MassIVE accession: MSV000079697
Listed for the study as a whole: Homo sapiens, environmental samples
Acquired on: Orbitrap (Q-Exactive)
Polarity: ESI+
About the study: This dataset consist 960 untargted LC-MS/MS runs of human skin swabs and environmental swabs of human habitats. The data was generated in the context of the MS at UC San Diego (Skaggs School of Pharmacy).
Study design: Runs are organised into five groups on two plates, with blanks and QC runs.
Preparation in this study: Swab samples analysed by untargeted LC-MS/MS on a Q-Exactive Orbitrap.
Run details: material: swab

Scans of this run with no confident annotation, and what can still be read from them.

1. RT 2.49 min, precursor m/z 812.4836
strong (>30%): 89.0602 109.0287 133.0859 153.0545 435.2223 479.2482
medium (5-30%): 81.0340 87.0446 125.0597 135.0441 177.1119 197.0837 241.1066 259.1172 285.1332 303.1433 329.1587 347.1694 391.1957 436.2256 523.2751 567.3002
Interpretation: Low-mass fragments fit 153.0545 C8H9O3+, 133.0859 C6H13O3+, 125.0597 C7H9O2+, 109.0287 C6H5O2+, 89.0602 C4H9O2+, 87.0446 C4H7O2+, 81.0340 C5H5O+. Possible markers: 133.0859 (polyethylene glycol unit), 89.0602 (polyethylene glycol unit). Formula: undetermined. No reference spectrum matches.

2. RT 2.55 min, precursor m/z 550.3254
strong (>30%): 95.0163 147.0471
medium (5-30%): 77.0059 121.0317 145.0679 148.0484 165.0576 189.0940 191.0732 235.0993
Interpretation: Ion formula probably C23H50NO13+. The selected precursor is its M+2 isotope peak.

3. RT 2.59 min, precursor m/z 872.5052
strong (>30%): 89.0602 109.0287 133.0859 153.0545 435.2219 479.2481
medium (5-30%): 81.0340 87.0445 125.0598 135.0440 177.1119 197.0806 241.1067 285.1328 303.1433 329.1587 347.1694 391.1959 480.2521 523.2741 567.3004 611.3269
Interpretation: Low-mass fragments fit 153.0545 C8H9O3+, 133.0859 C6H13O3+, 125.0598 C7H9O2+, 109.0287 C6H5O2+, 89.0602 C4H9O2+, 87.0445 C4H7O2+, 81.0340 C5H5O+. Possible markers: 133.0859 (polyethylene glycol unit), 89.0602 (polyethylene glycol unit). Formula: undetermined. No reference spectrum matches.

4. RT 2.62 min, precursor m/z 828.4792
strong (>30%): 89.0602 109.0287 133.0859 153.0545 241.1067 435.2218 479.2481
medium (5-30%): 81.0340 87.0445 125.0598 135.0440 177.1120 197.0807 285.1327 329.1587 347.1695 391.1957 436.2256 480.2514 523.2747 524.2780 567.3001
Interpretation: Low-mass fragments fit 153.0545 C8H9O3+, 133.0859 C6H13O3+, 125.0598 C7H9O2+, 109.0287 C6H5O2+, 89.0602 C4H9O2+, 87.0445 C4H7O2+, 81.0340 C5H5O+. Possible markers: 133.0859 (polyethylene glycol unit), 89.0602 (polyethylene glycol unit). Formula: undetermined. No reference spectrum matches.

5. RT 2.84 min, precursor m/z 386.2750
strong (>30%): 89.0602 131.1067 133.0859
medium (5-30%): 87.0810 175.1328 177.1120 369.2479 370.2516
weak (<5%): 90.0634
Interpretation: [M+NH4]+ of C17H36O8; best candidate, uncertain: CCCOCCOCCOCCOCCOCCOCCOCCO. Estimated probability 0.63.
Candidates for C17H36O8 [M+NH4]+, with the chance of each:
CCCOCCOCCOCCOCCOCCOCCOCCO (0.63)
CC(C)OCCOCCOCCOCCOCCOCCOCCO (0.06)
none of these (0.31)
Peak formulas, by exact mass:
369.2479: C17H37O8+ (loss of NH3)
177.1120: C8H17O4+
175.1328: C9H19O3+
133.0859: C6H13O3+
131.1067: C7H15O2+
89.0602: C4H9O2+
87.0810: C5H11O+

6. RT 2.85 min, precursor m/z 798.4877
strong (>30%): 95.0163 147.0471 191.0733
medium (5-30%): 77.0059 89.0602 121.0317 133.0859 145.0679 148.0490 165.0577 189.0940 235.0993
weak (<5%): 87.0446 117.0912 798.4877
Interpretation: Low-mass fragments fit 133.0859 C6H13O3+, 89.0602 C4H9O2+. Formula: undetermined. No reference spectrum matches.

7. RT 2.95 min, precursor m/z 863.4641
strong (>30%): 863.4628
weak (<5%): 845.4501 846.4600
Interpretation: Ion formula probably C37H76KO19+. Another ion of the same compound would help confirm this. Estimated probability 0.58.
Peak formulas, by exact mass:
863.4628: precursor
845.4501: C37H74KO18+ (loss of H2O)

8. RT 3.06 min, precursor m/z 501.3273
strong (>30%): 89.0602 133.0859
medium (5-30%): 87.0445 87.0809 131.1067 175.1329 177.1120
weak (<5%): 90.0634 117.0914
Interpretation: Ion formula probably C23H49O11+. Estimated probability 0.59.
Candidates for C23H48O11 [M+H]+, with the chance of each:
CCCOCCOCCOCCOCCOCCOCCOCCOCCOCCOCCO (0.15)
CC(C)OCCOCCOCCOCCOCCOCCOCCOCCOCCOCCO (0.13)
none of these (0.72)
Peak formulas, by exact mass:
177.1120: C8H17O4+
175.1329: C9H19O3+
133.0859: C6H13O3+
131.1067: C7H15O2+
117.0914: C6H13O2+
89.0602: C4H9O2+
87.0809: C5H11O+
87.0445: C4H7O2+

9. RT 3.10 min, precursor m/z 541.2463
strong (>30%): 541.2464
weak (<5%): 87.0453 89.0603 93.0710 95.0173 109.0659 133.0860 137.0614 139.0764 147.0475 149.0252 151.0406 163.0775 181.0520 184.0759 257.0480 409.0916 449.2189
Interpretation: Low-mass fragments fit 133.0860 C6H13O3+, 89.0603 C4H9O2+. Possible markers: 133.0860 (polyethylene glycol unit), 89.0603 (polyethylene glycol unit). Formula: undetermined. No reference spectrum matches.

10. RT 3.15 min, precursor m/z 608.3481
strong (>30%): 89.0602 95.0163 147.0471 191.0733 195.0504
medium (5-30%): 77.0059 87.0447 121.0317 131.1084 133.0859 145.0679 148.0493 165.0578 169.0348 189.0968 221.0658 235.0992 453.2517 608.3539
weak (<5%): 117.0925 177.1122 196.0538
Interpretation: Low-mass fragments fit 133.0859 C6H13O3+, 89.0602 C4H9O2+, 87.0447 C4H7O2+. Possible markers: 133.0859 (polyethylene glycol unit), 89.0602 (polyethylene glycol unit). Formula: undetermined. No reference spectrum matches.

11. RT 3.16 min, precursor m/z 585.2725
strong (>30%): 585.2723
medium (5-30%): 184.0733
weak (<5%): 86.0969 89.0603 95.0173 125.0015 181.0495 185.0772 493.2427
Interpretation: Low-mass fragments fit 89.0603 C4H9O2+, 86.0969 C5H12N+. Formula: undetermined. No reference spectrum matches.

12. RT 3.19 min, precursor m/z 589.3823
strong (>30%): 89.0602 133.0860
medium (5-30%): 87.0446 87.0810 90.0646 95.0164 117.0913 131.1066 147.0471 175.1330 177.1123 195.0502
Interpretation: Low-mass fragments fit 133.0860 C6H13O3+, 131.1066 C7H15O2+, 117.0913 C6H13O2+, 89.0602 C4H9O2+, 87.0810 C5H11O+, 87.0446 C4H7O2+. Possible markers: 133.0860 (polyethylene glycol unit), 89.0602 (polyethylene glycol unit). Formula: undetermined. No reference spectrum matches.

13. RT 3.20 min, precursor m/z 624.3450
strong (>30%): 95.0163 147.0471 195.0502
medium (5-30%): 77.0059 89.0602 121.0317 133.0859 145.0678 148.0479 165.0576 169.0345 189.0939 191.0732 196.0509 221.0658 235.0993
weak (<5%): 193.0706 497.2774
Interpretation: Low-mass fragments fit 133.0859 C6H13O3+, 89.0602 C4H9O2+. Formula: undetermined. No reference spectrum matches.

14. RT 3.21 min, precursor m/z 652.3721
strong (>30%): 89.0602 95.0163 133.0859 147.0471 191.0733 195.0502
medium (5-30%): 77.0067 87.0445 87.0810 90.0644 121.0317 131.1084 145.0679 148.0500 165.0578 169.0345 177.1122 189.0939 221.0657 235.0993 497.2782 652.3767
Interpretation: Low-mass fragments fit 133.0859 C6H13O3+, 89.0602 C4H9O2+, 87.0810 C5H11O+, 87.0445 C4H7O2+. Possible markers: 133.0859 (polyethylene glycol unit), 89.0602 (polyethylene glycol unit). Formula: undetermined. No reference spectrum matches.

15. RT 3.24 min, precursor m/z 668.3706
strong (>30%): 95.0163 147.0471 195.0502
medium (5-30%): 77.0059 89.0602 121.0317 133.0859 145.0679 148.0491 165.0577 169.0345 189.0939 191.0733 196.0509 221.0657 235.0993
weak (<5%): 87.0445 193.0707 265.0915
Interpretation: Low-mass fragments fit 133.0859 C6H13O3+, 89.0602 C4H9O2+. Possible markers: 89.0602 (polyethylene glycol unit). Formula: undetermined. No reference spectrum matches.

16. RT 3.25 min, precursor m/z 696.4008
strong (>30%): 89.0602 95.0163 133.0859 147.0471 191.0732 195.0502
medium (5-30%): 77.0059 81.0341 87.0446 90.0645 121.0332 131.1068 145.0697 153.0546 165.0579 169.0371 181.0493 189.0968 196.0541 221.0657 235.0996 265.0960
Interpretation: Low-mass fragments fit 153.0546 C8H9O3+, 133.0859 C6H13O3+, 131.1068 C7H15O2+, 89.0602 C4H9O2+, 87.0446 C4H7O2+, 81.0341 C5H5O+. Possible markers: 133.0859 (polyethylene glycol unit), 89.0602 (polyethylene glycol unit). Formula: undetermined. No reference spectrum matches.

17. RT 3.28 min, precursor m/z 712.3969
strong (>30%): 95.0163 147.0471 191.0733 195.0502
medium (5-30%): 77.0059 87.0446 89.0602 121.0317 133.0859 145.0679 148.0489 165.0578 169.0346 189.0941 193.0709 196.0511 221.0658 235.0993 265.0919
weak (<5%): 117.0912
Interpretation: Low-mass fragments fit 133.0859 C6H13O3+, 89.0602 C4H9O2+, 87.0446 C4H7O2+. Possible markers: 89.0602 (polyethylene glycol unit). Formula: undetermined. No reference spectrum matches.

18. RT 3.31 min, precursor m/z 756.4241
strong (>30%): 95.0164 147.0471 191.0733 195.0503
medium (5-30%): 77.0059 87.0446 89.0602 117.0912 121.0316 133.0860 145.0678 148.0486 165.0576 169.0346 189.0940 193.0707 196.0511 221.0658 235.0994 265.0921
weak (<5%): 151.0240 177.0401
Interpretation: Low-mass fragments fit 133.0860 C6H13O3+, 117.0912 C6H13O2+, 89.0602 C4H9O2+, 87.0446 C4H7O2+. Possible markers: 89.0602 (polyethylene glycol unit). Formula: undetermined. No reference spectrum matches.

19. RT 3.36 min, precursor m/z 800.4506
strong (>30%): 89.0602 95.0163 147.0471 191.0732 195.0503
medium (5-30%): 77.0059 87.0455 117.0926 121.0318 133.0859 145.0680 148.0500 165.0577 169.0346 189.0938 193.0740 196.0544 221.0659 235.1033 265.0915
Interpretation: Low-mass fragments fit 133.0859 C6H13O3+, 89.0602 C4H9O2+. Possible markers: 89.0602 (polyethylene glycol unit). Formula: undetermined. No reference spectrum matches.

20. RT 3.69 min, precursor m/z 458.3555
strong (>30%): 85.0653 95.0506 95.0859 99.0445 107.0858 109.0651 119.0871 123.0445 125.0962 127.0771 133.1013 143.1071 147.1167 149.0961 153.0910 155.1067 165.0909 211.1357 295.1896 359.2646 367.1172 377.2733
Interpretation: Low-mass fragments fit 155.1067 C9H15O2+, 149.0961 C10H13O+, 147.1167 C11H15+, 143.1071 C8H15O2+, 133.1013 C10H13+, 125.0962 C8H13O+, 123.0445 C7H7O2+, 109.0651 C7H9O+, 107.0858 C8H11+, 99.0445 C5H7O2+, 95.0859 C7H11+, 85.0653 C5H9O+. Formula: undetermined. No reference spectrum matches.

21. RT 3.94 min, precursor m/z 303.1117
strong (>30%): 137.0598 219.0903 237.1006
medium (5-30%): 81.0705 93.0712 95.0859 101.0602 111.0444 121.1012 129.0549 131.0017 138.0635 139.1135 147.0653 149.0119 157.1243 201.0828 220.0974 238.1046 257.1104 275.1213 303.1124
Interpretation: Low-mass fragments fit 147.0653 C6H11O4+, 129.0549 C6H9O3+, 121.1012 C9H13+, 111.0444 C6H7O2+, 101.0602 C5H9O2+, 95.0859 C7H11+, 81.0705 C6H9+. Formula: undetermined. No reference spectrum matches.

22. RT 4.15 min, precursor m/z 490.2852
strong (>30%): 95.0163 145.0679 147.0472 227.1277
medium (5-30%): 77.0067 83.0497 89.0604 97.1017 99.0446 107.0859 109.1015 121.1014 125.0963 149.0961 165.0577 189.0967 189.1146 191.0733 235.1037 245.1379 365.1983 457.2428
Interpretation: Low-mass fragments fit 149.0961 C10H13O+, 125.0963 C8H13O+, 121.1014 C9H13+, 109.1015 C8H13+, 107.0859 C8H11+, 99.0446 C5H7O2+, 97.1017 C7H13+, 89.0604 C4H9O2+, 83.0497 C5H7O+. Formula: undetermined. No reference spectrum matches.
